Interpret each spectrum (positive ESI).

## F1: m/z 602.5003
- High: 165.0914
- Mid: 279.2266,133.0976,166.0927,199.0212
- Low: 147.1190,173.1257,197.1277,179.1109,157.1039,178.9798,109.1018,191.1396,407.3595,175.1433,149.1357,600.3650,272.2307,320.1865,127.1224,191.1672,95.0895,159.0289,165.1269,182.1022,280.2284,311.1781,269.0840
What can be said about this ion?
Ion formula probably C34H68NO7+. RT = 454 s.
Peak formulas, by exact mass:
182.1022 = C6H16NO5+
165.1269 = C11H17O+
165.0914 = C10H13O2+
159.0289 = C6H7O5+
109.1018 = C8H13+

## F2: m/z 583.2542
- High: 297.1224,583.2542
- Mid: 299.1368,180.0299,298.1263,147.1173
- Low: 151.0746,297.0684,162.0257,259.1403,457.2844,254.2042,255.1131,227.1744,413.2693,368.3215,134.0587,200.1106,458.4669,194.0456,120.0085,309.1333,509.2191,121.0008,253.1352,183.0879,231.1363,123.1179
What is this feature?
Likely formula C33H34N4O6 ([M+H]+, ion C33H35N4O6+). RT = 329 s.
Peak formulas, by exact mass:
583.2542 = C33H35N4O6+ precursor
297.1224 = C17H17N2O3+
259.1403 = C10H19N4O4+
255.1131 = C15H15N2O2+
227.1744 = C12H23N2O2+
183.0879 = C7H11N4O2+
151.0746 = C9H11O2+
147.1173 = C11H15+

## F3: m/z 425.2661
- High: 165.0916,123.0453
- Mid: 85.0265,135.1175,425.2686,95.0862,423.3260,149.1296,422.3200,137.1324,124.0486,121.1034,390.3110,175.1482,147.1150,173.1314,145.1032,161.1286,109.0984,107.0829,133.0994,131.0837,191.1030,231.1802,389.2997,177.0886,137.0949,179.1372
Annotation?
Small ions: 173.1314 C13H17+, 161.1286 C7H17N2O2+, 137.1324 C10H17+. No formula scored well. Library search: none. RT = 459 s

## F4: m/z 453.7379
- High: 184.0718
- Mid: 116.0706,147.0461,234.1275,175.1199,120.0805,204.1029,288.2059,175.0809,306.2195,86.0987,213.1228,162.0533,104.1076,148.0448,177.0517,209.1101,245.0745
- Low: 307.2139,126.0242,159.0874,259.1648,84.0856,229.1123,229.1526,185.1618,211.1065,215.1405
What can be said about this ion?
Small ions: 120.0805 C8H10N+, 116.0706 C5H10NO2+. No formula scored well. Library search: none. RT = 232 s

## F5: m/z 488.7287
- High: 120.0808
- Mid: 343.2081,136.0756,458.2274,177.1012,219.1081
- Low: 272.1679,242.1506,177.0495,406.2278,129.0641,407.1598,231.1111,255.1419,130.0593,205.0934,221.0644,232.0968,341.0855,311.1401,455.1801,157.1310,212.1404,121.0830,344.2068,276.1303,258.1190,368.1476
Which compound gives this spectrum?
Small ions: 136.0756 C8H10NO+, 120.0808 C8H10N+. No formula scored well. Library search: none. RT = 180 s

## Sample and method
Organism: Mus musculus
MS platform: maXis
Study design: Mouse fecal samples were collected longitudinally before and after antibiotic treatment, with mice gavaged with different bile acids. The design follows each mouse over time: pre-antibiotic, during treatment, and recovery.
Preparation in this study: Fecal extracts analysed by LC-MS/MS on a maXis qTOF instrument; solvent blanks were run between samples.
Sample: method: maXis qTOF, LC-MS/MS; treatment: antibiotics (ampicillin, vancomycin, neomycin, metronidazole) and bile acid gavage; material: feces
Project: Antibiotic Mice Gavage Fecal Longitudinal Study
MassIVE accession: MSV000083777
